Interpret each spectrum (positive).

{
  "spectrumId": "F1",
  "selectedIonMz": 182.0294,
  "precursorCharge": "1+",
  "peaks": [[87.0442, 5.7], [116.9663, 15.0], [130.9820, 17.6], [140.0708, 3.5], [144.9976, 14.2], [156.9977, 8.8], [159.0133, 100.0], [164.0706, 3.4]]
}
Likely inorganic or metal-containing ion. A better scan would help confirm this. Confidence 0.78. RT 0.9 min.

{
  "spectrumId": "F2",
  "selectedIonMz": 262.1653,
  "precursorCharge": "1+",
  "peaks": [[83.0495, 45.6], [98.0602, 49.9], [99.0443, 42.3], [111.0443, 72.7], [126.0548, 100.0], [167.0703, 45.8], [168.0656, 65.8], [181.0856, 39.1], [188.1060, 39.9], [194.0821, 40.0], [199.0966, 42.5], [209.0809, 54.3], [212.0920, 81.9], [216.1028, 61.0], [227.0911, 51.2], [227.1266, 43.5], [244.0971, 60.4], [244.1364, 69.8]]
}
Best ion formula, uncertain: C12H24NO5+. A better scan would help confirm this. RT 0.9 min.

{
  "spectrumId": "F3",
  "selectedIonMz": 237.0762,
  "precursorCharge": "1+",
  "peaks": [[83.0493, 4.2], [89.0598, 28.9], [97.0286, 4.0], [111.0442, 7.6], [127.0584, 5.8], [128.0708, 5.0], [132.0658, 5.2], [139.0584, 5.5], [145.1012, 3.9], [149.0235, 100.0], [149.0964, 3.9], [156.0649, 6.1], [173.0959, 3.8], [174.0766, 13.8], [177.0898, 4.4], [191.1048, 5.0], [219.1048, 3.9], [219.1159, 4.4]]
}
Best ion formula, uncertain: C12H13O5+. Confidence 0.65. RT 0.9 min.
Peak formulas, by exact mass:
  m/z 83.0493 C5H7O+
  m/z 89.0598 C4H9O2+
  m/z 97.0286 C5H5O2+
  m/z 111.0442 C6H7O2+
  m/z 149.0235 C8H5O3+

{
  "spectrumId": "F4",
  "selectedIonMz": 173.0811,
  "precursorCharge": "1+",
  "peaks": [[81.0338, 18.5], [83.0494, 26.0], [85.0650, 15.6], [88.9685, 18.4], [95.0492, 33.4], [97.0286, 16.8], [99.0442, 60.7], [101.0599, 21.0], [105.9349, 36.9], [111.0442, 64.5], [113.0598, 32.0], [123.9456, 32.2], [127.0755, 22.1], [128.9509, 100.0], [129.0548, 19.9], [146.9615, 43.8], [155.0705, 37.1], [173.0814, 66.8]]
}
Ion formula C8H13O4+; adduct and structure open. A better scan would help confirm this. Confidence 0.92. RT 0.9 min.
Peak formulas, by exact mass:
  m/z 81.0338 C5H5O+
  m/z 83.0494 C5H7O+
  m/z 85.0650 C5H9O+
  m/z 95.0492 C6H7O+
  m/z 97.0286 C5H5O2+
  m/z 99.0442 C5H7O2+
  m/z 101.0599 C5H9O2+
  m/z 111.0442 C6H7O2+
  m/z 113.0598 C6H9O2+
  m/z 127.0755 C7H11O2+
  m/z 129.0548 C6H9O3+
  m/z 155.0705 C8H11O3+
  m/z 173.0814 C8H13O4+ precursor

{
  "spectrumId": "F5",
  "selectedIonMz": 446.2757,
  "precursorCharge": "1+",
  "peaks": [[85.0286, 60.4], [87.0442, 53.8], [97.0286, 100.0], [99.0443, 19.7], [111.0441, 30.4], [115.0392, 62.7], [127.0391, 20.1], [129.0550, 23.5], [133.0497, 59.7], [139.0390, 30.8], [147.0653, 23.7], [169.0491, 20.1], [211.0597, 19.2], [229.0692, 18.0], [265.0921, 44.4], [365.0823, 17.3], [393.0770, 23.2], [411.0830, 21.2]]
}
Best ion formula, uncertain: C22H40NO8+. A better scan would help confirm this. Confidence 0.66. RT 0.9 min.
Peak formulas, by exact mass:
  m/z 85.0286 C4H5O2+
  m/z 87.0442 C4H7O2+
  m/z 97.0286 C5H5O2+
  m/z 99.0443 C5H7O2+
  m/z 111.0441 C6H7O2+
  m/z 115.0392 C5H7O3+
  m/z 127.0391 C6H7O3+
  m/z 129.0550 C6H9O3+
  m/z 133.0497 C5H9O4+
  m/z 139.0390 C7H7O3+
  m/z 147.0653 C6H11O4+
  m/z 169.0491 C8H9O4+
  m/z 211.0597 C10H11O5+
  m/z 265.0921 C10H17O8+

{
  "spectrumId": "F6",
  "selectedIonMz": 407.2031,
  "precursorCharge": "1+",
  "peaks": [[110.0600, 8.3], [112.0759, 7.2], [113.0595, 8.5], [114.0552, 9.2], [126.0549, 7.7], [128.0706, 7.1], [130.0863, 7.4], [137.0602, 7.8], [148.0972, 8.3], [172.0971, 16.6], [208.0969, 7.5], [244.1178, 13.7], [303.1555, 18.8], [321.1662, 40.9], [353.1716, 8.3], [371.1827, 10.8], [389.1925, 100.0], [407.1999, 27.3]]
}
Neutral losses: H2O to 389.1925, 2 H2O to 371.1827. Candidate ion formulas, none certain: C17H31N2O9+ (95% of fragment height). The first would be C17H30N2O9 as [M+H]+. Under C17H31N2O9+: main product ions: 389.1925 C17H29N2O8+, 353.1716 C17H25N2O6+, 321.1662 C13H25N2O7+, 303.1555 C13H23N2O6+, 244.1178 C11H18NO5+, 208.0969 C11H14NO3+, 172.0971 C8H14NO3+, 148.0972 C6H14NO3+, 137.0602 C8H9O2+, 130.0863 C6H12NO2+, 128.0706 C6H10NO2+, 126.0549 C6H8NO2+, 114.0552 C5H8NO2+, 113.0595 C6H9O2+, 112.0759 C6H10NO+, 110.0600 C6H8NO+. RT 0.9 min.

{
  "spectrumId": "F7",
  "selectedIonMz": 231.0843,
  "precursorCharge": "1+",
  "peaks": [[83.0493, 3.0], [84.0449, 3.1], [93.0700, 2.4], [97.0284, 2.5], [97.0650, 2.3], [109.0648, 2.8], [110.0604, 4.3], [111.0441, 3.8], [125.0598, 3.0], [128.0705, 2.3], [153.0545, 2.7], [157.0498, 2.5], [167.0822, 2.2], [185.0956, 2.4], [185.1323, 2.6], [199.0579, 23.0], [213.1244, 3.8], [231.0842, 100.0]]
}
Ion C8H16NaO6+, likely [M+Na]+ of C8H16O6; structure open. A better scan would help confirm this. Confidence 0.90. RT 0.9 min.
Peak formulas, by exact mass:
  m/z 83.0493 C5H7O+
  m/z 93.0700 C7H9+
  m/z 97.0284 C5H5O2+
  m/z 97.0650 C6H9O+
  m/z 109.0648 C7H9O+
  m/z 111.0441 C6H7O2+
  m/z 125.0598 C7H9O2+
  m/z 153.0545 C8H9O3+
  m/z 157.0498 C7H9O4+
  m/z 199.0579 C7H12NaO5+
  m/z 231.0842 C8H16NaO6+ precursor

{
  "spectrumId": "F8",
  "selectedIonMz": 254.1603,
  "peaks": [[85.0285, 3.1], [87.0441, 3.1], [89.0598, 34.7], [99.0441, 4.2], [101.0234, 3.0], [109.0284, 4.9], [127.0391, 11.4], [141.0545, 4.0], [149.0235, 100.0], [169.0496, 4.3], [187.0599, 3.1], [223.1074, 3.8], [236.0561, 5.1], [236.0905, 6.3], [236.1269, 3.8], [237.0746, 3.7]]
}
Best ion formula, uncertain: C10H24NO6+. A better scan would help confirm this. RT 0.9 min.

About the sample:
Source given for the study: environmental samples
MS platform: Q Exactive
Study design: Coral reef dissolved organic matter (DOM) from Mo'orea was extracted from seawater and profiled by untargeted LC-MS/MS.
Method: Q Exactive LC-MS/MS, PPL extract
Setting: coral reef, Mo'orea
Material: seawater DOM (PPL extract)
Data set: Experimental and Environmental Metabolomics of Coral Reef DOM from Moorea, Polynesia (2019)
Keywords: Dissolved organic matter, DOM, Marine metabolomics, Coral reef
